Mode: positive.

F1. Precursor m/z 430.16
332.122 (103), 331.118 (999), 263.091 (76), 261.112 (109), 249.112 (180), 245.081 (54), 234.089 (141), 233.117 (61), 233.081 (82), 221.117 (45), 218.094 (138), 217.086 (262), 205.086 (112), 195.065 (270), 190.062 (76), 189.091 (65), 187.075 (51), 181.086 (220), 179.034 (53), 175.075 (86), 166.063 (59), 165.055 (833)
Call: Probably not a sample metabolite as such: calcium adduct ion, CaC14H32NO11+. RT 4.3 min.

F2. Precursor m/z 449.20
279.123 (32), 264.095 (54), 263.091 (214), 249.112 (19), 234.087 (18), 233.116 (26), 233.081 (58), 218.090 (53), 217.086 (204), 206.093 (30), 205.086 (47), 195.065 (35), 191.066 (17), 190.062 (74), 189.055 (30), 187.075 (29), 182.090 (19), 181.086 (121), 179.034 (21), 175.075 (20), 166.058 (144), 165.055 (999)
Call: Tentatively peperomin B, COc1cc(C(c2cc(OC)c3c(c2)OCO3)C2COC(=O)C2C)cc(OC)c1OC or a related isomer (C23H26O8, [M+NH4]+). Class: Benzodioxoles. The selected precursor is its M+1 isotope peak. RT 4.4 min.

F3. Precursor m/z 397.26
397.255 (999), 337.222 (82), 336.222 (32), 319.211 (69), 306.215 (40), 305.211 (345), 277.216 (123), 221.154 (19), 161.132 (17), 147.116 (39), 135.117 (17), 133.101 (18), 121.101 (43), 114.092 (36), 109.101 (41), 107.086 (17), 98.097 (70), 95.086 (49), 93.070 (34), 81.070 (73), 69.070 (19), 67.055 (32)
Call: Low-mass fragments fit 114.092 C6H12NO+, 109.101 C8H13+, 98.097 C6H12N+, 95.086 C7H11+, 93.070 C7H9+, 81.070 C6H9+, 69.070 C5H9+, 67.055 C5H7+. Formula: undetermined. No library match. RT 4.4 min.

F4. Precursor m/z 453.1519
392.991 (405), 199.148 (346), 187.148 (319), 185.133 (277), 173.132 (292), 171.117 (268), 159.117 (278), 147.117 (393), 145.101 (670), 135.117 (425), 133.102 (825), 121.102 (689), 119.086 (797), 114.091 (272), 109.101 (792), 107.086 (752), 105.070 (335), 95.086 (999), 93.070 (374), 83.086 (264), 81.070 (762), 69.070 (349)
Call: Low-mass fragments fit 173.132 C13H17+, 171.117 C13H15+, 159.117 C12H15+, 145.101 C11H13+, 119.086 C9H11+, 114.091 C6H12NO+, 109.101 C8H13+, 107.086 C8H11+, 105.070 C8H9+, 95.086 C7H11+, 93.070 C7H9+, 83.086 C6H11+, 81.070 C6H9+, 69.070 C5H9+. Formula: undetermined. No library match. RT 4.5 min.

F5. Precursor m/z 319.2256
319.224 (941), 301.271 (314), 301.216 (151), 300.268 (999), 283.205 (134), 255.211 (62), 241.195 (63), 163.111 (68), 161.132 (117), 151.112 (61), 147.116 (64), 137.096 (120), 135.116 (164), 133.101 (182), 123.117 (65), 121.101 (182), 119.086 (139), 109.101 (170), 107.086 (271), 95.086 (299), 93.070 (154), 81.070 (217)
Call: Low-mass fragments fit 161.132 C12H17+, 151.112 C10H15O+, 119.086 C9H11+, 109.101 C8H13+, 107.086 C8H11+, 95.086 C7H11+, 93.070 C7H9+, 81.070 C6H9+. Formula: undetermined. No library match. RT 4.5 min.

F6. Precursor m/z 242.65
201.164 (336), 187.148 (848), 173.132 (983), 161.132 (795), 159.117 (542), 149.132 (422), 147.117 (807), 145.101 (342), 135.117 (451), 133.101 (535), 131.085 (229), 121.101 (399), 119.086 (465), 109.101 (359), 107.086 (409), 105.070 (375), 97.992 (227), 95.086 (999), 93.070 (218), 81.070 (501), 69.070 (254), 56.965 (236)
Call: Formula: undetermined. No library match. RT 4.5 min.

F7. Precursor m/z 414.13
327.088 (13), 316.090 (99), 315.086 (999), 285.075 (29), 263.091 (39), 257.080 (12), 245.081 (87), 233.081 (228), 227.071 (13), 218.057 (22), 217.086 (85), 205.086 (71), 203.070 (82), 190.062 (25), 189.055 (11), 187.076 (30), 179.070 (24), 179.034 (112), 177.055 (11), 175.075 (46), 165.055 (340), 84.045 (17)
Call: Formula: undetermined. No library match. RT 4.5 min.

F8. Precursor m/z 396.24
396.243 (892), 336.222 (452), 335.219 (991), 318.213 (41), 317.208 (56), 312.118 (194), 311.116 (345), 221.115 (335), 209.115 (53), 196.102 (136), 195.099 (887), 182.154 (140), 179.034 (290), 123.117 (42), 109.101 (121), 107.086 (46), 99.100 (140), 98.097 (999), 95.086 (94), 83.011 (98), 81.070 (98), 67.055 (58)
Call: Low-mass fragments fit 109.101 C8H13+, 98.097 C6H12N+, 95.086 C7H11+, 81.070 C6H9+, 67.055 C5H7+. Formula: undetermined. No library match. RT 4.6 min.

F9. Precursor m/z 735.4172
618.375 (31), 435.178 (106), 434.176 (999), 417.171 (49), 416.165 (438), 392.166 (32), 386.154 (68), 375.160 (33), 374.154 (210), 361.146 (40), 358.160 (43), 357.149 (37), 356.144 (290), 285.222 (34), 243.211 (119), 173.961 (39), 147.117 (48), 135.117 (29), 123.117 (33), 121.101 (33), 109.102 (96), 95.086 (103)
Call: Low-mass fragments fit 109.102 C8H13+, 95.086 C7H11+. Formula: undetermined. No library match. RT 4.6 min.

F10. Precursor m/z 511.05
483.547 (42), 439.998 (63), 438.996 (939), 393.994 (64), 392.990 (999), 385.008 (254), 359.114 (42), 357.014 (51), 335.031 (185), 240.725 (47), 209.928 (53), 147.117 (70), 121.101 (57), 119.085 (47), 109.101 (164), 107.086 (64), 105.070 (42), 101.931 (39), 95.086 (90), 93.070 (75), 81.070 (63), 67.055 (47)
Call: Low-mass fragments fit 109.101 C8H13+, 107.086 C8H11+, 95.086 C7H11+, 93.070 C7H9+, 81.070 C6H9+. Formula: undetermined. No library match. RT 4.6 min.

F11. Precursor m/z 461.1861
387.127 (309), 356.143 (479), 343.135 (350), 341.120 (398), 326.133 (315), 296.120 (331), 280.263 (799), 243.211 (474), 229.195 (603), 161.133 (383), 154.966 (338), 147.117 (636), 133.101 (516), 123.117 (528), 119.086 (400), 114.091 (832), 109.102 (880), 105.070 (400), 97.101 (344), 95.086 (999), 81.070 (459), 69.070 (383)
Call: Low-mass fragments fit 161.133 C12H17+, 119.086 C9H11+, 114.091 C6H12NO+, 109.102 C8H13+, 105.070 C8H9+, 97.101 C7H13+, 95.086 C7H11+, 81.070 C6H9+, 69.070 C5H9+. Formula: undetermined. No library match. RT 4.6 min.

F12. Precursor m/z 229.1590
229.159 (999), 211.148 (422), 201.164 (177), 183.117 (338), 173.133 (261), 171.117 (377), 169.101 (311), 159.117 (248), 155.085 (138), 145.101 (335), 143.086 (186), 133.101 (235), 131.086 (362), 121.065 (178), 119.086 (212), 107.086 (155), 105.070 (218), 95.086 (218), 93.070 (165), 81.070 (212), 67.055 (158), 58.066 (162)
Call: Low-mass fragments fit 173.133 C13H17+, 171.117 C13H15+, 169.101 C13H13+, 159.117 C12H15+, 155.085 C12H11+, 145.101 C11H13+, 143.086 C11H11+, 131.086 C10H11+, 121.065 C8H9O+, 119.086 C9H11+, 107.086 C8H11+, 105.070 C8H9+, 95.086 C7H11+, 93.070 C7H9+, 81.070 C6H9+. Formula: undetermined. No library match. RT 4.7 min.

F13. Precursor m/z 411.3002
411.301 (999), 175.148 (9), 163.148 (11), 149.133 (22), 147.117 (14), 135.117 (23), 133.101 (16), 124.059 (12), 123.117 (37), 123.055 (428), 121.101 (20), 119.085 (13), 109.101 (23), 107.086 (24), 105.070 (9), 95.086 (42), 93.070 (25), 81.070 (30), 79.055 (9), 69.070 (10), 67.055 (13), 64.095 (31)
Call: Low-mass fragments fit 149.133 C11H17+, 123.055 C6H7N2O+, 109.101 C8H13+, 107.086 C8H11+, 95.086 C7H11+, 93.070 C7H9+, 81.070 C6H9+. Formula: undetermined. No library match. RT 4.7 min.

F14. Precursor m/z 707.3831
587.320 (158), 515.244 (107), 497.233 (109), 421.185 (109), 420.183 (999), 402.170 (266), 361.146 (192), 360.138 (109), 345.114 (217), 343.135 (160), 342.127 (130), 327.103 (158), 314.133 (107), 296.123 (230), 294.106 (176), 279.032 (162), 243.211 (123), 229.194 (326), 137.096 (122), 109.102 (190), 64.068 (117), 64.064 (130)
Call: Low-mass fragments fit 137.096 C9H13O+, 109.102 C8H13+. Formula: undetermined. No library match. RT 4.8 min.

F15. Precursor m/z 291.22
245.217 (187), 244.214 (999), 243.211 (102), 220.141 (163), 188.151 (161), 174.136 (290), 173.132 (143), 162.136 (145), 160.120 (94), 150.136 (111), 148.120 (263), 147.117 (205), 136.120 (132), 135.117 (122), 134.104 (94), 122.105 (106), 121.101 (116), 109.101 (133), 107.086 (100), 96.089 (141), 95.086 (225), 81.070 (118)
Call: Low-mass fragments fit 81.070 C6H9+. Formula: undetermined. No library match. RT 4.8 min.

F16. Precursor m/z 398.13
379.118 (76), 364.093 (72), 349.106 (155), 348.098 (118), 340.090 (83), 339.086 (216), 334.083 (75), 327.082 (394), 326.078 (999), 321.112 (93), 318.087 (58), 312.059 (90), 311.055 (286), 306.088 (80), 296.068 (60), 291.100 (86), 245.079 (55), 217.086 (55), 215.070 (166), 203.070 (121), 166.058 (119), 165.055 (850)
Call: Tentative composition C22H21O7+. The selected precursor is its M+1 isotope peak. RT 4.8 min.

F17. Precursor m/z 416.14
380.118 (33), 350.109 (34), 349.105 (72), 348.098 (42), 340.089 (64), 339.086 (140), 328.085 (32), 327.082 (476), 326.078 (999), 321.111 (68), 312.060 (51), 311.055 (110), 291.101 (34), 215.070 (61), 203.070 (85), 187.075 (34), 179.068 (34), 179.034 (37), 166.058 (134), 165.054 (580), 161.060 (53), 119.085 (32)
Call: Tentative composition C22H23O8+. The selected precursor is its M+1 isotope peak. RT 4.8 min.

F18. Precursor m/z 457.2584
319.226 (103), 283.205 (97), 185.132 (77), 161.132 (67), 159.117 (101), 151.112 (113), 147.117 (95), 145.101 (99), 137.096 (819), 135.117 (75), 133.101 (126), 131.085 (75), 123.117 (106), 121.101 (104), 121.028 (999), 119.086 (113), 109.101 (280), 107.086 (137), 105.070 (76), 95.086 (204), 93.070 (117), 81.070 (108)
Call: Low-mass fragments fit 161.132 C12H17+, 159.117 C12H15+, 151.112 C10H15O+, 145.101 C11H13+, 137.096 C9H13O+, 131.085 C10H11+, 119.086 C9H11+, 109.101 C8H13+, 107.086 C8H11+, 105.070 C8H9+, 95.086 C7H11+, 93.070 C7H9+, 81.070 C6H9+. Formula: undetermined. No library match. RT 4.9 min.

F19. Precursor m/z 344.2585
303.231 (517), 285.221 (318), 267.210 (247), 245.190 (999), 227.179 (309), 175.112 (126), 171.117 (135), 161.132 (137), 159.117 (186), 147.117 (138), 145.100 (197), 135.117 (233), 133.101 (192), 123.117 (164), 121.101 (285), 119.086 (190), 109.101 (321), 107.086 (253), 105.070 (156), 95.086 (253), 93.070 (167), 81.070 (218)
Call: Low-mass fragments fit 171.117 C13H15+, 161.132 C12H17+, 159.117 C12H15+, 119.086 C9H11+, 109.101 C8H13+, 107.086 C8H11+, 105.070 C8H9+, 95.086 C7H11+, 93.070 C7H9+, 81.070 C6H9+. Formula: undetermined. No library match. RT 5.0 min.

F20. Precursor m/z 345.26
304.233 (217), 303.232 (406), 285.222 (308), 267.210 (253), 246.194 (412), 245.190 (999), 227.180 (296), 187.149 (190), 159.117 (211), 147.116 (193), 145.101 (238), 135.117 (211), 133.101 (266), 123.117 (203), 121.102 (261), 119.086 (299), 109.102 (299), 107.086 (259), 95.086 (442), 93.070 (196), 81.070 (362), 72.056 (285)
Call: Low-mass fragments fit 159.117 C12H15+, 145.101 C11H13+, 119.086 C9H11+, 109.102 C8H13+, 107.086 C8H11+, 95.086 C7H11+, 93.070 C7H9+, 81.070 C6H9+. Formula: undetermined. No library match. RT 5.0 min.

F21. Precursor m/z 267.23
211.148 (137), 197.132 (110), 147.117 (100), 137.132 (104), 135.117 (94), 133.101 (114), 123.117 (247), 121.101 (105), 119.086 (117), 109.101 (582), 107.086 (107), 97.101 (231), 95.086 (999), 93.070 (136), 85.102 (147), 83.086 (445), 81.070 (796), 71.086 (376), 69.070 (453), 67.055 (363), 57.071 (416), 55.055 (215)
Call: Low-mass fragments fit 137.132 C10H17+, 109.101 C8H13+, 85.102 C6H13+, 71.086 C5H11+, 67.055 C5H7+, 57.071 C4H9+, 55.055 C4H7+. Formula: undetermined. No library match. RT 5.1 min.

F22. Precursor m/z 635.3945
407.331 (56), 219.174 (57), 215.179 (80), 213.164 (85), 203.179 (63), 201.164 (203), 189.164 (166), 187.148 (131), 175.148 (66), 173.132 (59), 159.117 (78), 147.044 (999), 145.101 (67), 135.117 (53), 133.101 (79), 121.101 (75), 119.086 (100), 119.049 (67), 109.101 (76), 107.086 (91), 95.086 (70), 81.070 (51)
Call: Low-mass fragments fit 173.132 C13H17+, 159.117 C12H15+, 145.101 C11H13+, 119.086 C9H11+, 109.101 C8H13+, 107.086 C8H11+, 95.086 C7H11+, 81.070 C6H9+. Formula: undetermined. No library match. RT 5.1 min.

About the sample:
Sample origin: Euphorbiaceae
Acquired on: Q-Exactive Plus
Preparation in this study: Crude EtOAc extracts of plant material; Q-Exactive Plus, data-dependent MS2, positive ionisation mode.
Material: plant crude extract
Extract: ethyl acetate
Method: Q-Exactive Plus, ddMS2, positive mode
Setting: New Caledonia
Project: New Caledonian Euphorbiaceae part1
Accession: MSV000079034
